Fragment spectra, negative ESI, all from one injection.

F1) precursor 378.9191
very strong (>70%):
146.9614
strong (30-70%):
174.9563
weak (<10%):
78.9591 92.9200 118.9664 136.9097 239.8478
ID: Likely inorganic or metal-containing ion. Energy setting: 50.

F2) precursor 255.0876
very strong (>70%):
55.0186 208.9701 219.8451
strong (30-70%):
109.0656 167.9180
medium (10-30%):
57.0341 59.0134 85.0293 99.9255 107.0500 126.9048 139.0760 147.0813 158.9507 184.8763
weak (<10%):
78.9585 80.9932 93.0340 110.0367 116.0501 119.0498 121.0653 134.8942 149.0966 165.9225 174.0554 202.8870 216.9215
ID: Ion formula probably C12H15O6-. Some main peaks are unassigned, so the spectrum may be mixed. Energy setting: 50.

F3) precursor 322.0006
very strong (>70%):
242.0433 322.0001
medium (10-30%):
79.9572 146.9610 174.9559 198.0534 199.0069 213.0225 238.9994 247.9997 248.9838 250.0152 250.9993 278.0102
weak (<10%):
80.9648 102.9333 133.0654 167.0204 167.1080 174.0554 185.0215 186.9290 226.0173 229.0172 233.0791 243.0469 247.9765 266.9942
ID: Likely formula C11H11NO7S ([M+Na-2H]-, ion C11H9NNaO7S-). This ion alone may not settle the call. Energy setting: 30.
Peak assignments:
80.9648 HO3S-
174.0554 C10H8NO2-
198.0534 C10H9NNaO2-
199.0069 C8H7O4S-
213.0225 C9H9O4S-
226.0173 C9H8NO4S- (C2HNaO3 lost)
229.0172 C9H9O5S- (C2NNaO2 lost)
238.9994 C8H8NaO5S- (C3HNO2 lost)
242.0433 C11H9NNaO4- (SO3 lost)
247.9997 C9H7NNaO4S- (C2H2O3 lost)
248.9838 C9H6NaO5S- (C2H3NO2 lost)
250.0152 C9H9NNaO4S- (C2O3 lost)
250.9993 C9H8NaO5S- (C2HNO2 lost)
278.0102 C10H9NNaO5S- (CO2 lost)
322.0001 C11H9NNaO7S- precursor

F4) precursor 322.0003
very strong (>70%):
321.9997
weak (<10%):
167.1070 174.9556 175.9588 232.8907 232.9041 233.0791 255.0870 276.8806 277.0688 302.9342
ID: Likely inorganic or metal-containing ion. Energy setting: 10.

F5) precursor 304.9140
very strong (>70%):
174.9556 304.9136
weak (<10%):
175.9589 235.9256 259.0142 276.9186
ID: Likely inorganic or metal-containing ion. Energy setting: 10.

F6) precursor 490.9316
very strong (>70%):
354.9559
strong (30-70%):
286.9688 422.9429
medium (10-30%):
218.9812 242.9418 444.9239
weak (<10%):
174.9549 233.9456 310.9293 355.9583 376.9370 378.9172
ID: Likely inorganic or metal-containing ion. Energy setting: 10.

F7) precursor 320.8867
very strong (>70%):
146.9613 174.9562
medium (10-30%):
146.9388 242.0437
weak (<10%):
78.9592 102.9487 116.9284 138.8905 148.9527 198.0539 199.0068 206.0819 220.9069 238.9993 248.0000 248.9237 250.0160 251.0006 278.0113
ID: Likely inorganic or metal-containing ion. Energy setting: 30.

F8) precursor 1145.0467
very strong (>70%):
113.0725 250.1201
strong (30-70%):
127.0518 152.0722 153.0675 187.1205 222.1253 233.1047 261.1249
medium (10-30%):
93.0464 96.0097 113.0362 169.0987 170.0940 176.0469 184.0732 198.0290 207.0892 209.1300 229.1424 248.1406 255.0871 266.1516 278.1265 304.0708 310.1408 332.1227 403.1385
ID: By mass alone: 113.0725 C5H9N2O-. Energy setting: 50.

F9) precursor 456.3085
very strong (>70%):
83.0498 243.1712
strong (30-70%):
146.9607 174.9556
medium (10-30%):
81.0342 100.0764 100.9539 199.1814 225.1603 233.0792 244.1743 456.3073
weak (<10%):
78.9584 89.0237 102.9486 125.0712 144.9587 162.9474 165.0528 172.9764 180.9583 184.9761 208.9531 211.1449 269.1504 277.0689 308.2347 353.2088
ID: By mass alone: 100.0764 C5H10NO-, 89.0237 C3H5O3-, 83.0498 C5H7O-, 81.0342 C5H5O-. Energy setting: 50.

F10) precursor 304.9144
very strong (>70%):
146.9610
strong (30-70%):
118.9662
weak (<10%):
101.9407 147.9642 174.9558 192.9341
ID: Likely inorganic or metal-containing ion. Energy setting: 50.

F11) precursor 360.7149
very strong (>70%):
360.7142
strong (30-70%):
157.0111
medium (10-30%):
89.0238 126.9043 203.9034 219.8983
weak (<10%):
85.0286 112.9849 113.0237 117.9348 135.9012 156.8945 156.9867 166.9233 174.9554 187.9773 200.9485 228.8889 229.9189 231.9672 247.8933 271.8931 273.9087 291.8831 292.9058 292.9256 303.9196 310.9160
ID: Likely inorganic or metal-containing ion. Energy setting: 25.

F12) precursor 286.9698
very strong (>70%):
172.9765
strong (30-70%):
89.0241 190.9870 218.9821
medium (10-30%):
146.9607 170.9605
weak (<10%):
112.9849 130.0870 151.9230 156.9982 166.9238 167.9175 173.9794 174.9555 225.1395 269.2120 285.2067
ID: Likely inorganic or metal-containing ion. Energy setting: 30.

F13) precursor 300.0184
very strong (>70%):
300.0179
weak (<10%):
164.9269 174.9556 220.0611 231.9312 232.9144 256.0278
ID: Likely inorganic or metal-containing ion. Energy setting: 10.

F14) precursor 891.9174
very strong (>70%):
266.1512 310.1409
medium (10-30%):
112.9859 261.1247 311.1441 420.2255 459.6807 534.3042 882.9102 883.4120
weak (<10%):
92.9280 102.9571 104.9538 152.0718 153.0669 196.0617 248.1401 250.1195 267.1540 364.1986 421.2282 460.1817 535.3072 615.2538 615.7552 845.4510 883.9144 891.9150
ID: By mass alone: 153.0669 C7H9N2O2-, 152.0718 C8H10NO2-. Energy setting: 25.

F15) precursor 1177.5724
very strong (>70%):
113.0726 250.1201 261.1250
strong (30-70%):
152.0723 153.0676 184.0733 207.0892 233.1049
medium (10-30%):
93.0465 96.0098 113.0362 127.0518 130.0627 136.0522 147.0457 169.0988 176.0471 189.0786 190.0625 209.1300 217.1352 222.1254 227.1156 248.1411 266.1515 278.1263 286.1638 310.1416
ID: Unassigned. Energy setting: 50.

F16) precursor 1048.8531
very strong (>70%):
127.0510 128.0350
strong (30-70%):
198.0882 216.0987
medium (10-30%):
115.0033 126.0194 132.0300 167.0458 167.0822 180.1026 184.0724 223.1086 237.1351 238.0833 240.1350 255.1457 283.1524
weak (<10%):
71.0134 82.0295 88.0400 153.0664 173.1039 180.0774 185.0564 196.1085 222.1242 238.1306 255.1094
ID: By mass alone: 173.1039 C6H13N4O2-, 167.0822 C8H11N2O2-, 153.0664 C7H9N2O2-, 128.0350 C5H6NO3-, 127.0510 C5H7N2O2-, 126.0194 C5H4NO3-, 115.0033 C4H3O4-, 88.0400 C3H6NO2-, 82.0295 C4H4NO-, 71.0134 C3H3O2-. Energy setting: 50.

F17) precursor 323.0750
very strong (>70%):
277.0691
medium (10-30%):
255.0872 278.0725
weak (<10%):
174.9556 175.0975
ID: Ion formula probably C13H16NaO8-. This ion alone may not settle the call. Energy setting: 10.
Peak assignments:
255.0872 C12H15O6- (CHNaO2 lost)
277.0691 C12H14NaO6- (CH2O2 lost)

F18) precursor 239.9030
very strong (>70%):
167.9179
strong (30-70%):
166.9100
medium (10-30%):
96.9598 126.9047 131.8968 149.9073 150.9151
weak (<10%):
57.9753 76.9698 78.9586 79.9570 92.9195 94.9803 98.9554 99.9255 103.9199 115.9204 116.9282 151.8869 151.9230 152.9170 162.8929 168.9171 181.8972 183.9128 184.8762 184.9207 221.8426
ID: Likely inorganic or metal-containing ion. Energy setting: 50.

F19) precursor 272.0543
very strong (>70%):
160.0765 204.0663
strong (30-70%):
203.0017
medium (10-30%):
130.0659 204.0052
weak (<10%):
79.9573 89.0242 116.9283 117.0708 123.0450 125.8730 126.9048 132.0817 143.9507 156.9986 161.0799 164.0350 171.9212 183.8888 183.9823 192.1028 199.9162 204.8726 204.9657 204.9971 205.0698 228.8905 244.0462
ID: By mass alone: 130.0659 C9H8N-, 123.0450 C7H7O2-, 117.0708 C9H9-. Energy setting: 25.

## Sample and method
Study organism: Homo sapiens
Study: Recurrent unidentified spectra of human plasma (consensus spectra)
